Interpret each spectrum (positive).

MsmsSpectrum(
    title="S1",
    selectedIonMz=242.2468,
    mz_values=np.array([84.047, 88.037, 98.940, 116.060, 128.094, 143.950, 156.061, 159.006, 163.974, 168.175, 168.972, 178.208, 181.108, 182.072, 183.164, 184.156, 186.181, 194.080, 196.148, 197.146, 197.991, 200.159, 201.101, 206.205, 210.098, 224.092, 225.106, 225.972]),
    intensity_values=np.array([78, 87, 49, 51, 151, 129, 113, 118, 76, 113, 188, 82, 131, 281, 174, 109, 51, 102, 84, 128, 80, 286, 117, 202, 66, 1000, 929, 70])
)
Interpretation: Ion formula probably C15H32NO+. This scan alone may not settle the call. Some main peaks are unassigned, so the spectrum may be mixed. Elutes at 2324 s.

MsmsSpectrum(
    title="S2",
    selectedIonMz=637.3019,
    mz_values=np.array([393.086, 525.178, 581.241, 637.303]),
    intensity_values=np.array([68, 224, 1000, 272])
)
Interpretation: Precursor loses C4H8 to 581.241. Tentative formulas, best first: C29H49O15+ (score 0.84, explains 94%). Top candidate: [M+H]+ of C29H48O15. Assuming C29H49O15+: peaks explained: 581.241 C25H41O15+, 525.178 C21H33O15+, 393.086 C11H21O15+. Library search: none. Elutes at 2324 s.

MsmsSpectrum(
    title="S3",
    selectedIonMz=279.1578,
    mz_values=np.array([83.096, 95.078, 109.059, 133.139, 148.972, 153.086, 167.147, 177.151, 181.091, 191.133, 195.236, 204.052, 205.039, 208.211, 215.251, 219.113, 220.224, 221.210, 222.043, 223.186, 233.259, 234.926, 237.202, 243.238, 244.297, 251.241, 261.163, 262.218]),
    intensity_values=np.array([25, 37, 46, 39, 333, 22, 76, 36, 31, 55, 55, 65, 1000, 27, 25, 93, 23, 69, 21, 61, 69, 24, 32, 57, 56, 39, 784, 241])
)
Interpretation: Ion formula C16H23O4+; adduct and structure open. This scan alone may not settle the call. Some main peaks are unassigned, so the spectrum may be mixed. Elutes at 2342 s.

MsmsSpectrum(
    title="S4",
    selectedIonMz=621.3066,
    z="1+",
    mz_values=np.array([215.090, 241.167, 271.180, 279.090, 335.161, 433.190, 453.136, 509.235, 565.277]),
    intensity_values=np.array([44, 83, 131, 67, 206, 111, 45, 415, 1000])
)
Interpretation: Ion formula C33H51O7P2+; adduct and structure open. This scan alone may not settle the call. Elutes at 2345 s.

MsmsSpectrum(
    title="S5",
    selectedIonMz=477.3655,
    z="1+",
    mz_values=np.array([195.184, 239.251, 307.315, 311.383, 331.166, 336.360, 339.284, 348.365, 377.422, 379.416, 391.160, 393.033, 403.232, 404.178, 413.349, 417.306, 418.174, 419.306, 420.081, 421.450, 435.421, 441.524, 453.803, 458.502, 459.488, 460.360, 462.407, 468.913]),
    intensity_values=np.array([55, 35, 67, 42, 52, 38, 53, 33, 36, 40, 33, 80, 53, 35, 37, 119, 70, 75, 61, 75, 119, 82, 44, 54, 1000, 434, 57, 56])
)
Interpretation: Ion formula probably C28H49N2O4+. This scan alone may not settle the call. Elutes at 2347 s.

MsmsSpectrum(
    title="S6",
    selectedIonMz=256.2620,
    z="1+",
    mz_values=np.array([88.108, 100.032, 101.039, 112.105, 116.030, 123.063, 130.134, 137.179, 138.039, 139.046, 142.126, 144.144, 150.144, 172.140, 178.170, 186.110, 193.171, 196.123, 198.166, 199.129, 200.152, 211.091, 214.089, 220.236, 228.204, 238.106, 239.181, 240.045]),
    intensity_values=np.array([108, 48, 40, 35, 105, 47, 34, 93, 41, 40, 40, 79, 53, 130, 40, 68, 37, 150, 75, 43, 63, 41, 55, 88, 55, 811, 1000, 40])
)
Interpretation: Ion formula probably C16H34NO+. Some main peaks are unassigned, so the spectrum may be mixed. Elutes at 2354 s.

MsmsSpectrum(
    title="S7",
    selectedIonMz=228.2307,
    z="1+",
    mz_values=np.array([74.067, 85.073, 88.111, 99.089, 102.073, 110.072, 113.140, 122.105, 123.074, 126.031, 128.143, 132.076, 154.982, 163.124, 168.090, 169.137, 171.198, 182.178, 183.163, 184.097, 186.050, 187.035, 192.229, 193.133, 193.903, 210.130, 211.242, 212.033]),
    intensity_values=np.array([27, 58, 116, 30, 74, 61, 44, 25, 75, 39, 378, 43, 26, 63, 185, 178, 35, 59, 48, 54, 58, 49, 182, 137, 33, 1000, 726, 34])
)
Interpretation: Ion formula probably C14H30NO+. Some main peaks are unassigned, so the spectrum may be mixed. Elutes at 2355 s.

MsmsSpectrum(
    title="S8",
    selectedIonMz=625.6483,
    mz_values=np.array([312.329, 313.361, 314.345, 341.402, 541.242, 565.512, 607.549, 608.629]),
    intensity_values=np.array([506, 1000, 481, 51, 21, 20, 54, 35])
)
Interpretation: Ion formula probably C40H83N2O2+. What was isolated is the M+2 isotope of that ion. Elutes at 2358 s.

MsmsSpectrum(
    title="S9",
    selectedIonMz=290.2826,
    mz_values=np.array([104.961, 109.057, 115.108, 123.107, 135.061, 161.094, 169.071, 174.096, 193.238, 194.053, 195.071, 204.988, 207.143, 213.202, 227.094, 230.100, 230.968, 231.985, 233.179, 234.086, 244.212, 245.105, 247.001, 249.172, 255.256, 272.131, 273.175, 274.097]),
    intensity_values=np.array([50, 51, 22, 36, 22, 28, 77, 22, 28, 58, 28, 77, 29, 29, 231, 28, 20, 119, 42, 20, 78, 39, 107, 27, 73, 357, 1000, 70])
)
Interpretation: Ion formula probably C20H36N+. This scan alone may not settle the call. Some main peaks are unassigned, so the spectrum may be mixed. Elutes at 2359 s.

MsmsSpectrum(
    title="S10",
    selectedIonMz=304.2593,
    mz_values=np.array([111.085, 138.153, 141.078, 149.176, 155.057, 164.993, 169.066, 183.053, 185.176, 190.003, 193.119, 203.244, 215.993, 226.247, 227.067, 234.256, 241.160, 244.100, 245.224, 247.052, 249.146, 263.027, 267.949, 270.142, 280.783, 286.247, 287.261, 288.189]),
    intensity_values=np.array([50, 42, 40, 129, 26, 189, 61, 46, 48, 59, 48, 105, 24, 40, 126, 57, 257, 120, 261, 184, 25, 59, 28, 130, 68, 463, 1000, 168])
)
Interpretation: Ion formula probably C18H35NNaO+. Another ion of the same compound would help confirm this. Elutes at 2360 s.

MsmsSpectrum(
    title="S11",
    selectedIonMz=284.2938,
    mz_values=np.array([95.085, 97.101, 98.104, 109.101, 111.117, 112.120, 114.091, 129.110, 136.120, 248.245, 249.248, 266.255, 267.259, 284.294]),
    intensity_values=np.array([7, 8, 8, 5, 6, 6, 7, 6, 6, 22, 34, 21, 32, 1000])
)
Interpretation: Ion formula probably C18H38NO+. Elutes at 2374 s.

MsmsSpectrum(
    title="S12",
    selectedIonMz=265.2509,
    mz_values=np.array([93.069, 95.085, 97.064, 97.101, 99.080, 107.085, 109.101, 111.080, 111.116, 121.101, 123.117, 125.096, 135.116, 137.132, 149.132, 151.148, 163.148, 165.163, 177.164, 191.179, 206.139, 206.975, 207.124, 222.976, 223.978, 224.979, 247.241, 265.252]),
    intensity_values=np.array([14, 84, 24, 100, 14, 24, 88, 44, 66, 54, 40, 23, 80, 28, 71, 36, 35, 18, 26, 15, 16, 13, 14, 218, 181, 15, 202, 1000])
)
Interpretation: Ion formula C18H33O+; adduct and structure open. Class: Fatty Acyls. Estimated probability 1.00. Elutes at 2375 s.
Assigned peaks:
- m/z 93.069 C7H9+ (loss of C11H24O)
- m/z 95.085 C7H11+ (loss of C11H22O)
- m/z 97.064 C6H9O+ (loss of C12H24)
- m/z 97.101 C7H13+ (loss of C11H20O)
- m/z 99.080 C6H11O+ (loss of C12H22)
- m/z 107.085 C8H11+ (loss of C10H22O)
- m/z 109.101 C8H13+ (loss of C10H20O)
- m/z 111.080 C7H11O+ (loss of C11H22)
- m/z 111.116 C8H15+ (loss of C10H18O)
- m/z 121.101 C9H13+ (loss of C9H20O)
- m/z 123.117 C9H15+ (loss of C9H18O)
- m/z 125.096 C8H13O+ (loss of C10H20)
- m/z 135.116 C10H15+ (loss of C8H18O)
- m/z 137.132 C10H17+ (loss of C8H16O)
- m/z 149.132 C11H17+ (loss of C7H16O)
- m/z 151.148 C11H19+ (loss of C7H14O)
- m/z 163.148 C12H19+ (loss of C6H14O)
- m/z 165.163 C12H21+ (loss of C6H12O)
- m/z 177.164 C13H21+ (loss of C5H12O)
- m/z 191.179 C14H23+ (loss of C4H10O)
- m/z 247.241 C18H31+ (loss of H2O)
- m/z 265.252 precursor

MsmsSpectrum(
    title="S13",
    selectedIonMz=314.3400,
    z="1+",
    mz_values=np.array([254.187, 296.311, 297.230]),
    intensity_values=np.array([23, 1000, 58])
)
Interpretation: Ion formula probably C20H44NO+. Elutes at 2381 s.

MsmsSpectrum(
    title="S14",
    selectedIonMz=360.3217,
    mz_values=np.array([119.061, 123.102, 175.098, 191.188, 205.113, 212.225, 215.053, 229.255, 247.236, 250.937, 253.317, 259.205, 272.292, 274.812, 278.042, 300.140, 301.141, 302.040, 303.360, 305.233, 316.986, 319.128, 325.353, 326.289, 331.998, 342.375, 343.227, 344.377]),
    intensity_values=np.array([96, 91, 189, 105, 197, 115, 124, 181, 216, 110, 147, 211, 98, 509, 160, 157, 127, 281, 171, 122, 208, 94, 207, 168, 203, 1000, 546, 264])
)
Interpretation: Ion formula C22H43NNaO+; adduct and structure open. Another ion of the same compound would help confirm this. Elutes at 2386 s.

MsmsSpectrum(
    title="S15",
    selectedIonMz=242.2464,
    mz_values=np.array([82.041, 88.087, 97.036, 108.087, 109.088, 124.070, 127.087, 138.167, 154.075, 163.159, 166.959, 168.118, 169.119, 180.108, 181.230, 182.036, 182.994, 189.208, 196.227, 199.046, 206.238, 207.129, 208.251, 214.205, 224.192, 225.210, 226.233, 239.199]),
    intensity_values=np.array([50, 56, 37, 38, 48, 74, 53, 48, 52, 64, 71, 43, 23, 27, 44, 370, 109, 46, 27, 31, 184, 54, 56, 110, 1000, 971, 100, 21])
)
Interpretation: Ion formula probably C15H32NO+. This scan alone may not settle the call. Some main peaks are unassigned, so the spectrum may be mixed. Elutes at 2394 s.

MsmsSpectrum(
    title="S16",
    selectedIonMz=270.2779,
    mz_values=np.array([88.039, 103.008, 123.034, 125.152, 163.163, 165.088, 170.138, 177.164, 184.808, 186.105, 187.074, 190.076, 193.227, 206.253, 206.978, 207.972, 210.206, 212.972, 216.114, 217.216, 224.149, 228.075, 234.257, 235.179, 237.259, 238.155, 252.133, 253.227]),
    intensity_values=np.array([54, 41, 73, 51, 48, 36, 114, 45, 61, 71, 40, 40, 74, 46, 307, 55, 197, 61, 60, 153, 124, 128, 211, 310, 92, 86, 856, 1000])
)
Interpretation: Ion formula probably C17H36NO+. This scan alone may not settle the call. Some main peaks are unassigned, so the spectrum may be mixed. Elutes at 2401 s.

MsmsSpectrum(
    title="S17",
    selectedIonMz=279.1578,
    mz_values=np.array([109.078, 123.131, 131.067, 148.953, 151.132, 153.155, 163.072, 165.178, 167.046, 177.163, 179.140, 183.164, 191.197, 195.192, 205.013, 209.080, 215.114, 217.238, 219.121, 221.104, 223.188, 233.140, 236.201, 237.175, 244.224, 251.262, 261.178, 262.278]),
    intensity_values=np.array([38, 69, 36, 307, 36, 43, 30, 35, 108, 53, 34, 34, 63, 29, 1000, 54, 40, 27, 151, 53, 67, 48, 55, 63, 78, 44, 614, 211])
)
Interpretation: Ion formula C16H23O4+; adduct and structure open. This scan alone may not settle the call. Some main peaks are unassigned, so the spectrum may be mixed. Elutes at 2404 s.

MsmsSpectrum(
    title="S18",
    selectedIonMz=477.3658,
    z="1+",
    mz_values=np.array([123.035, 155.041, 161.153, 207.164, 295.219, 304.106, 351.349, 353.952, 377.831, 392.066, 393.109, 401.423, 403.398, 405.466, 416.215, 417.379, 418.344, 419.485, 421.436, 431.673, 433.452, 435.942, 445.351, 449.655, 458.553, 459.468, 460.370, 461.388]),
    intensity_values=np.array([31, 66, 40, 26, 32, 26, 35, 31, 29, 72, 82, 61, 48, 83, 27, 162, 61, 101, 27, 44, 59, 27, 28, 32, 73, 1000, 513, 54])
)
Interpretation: Ion formula probably C28H49N2O4+. This scan alone may not settle the call. Elutes at 2407 s.

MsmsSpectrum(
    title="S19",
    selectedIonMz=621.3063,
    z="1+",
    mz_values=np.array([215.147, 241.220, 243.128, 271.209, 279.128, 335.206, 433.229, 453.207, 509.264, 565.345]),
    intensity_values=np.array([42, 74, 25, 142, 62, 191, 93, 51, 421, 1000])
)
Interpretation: Ion formula C33H51O7P2+; adduct and structure open. This scan alone may not settle the call. Some main peaks are unassigned, so the spectrum may be mixed. Elutes at 2409 s.

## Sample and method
Sample origin: Homo sapiens
Mass spectrometer: LTQ Orbitrap Velos
Preparation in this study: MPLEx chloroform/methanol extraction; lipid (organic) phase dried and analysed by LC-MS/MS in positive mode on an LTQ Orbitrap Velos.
Sample metadata: material: Calu-3 2B4 cells; treatment: MERS-CoV delta16 mutant infection; time: 3 hours; method: lipidomics, positive mode
Study: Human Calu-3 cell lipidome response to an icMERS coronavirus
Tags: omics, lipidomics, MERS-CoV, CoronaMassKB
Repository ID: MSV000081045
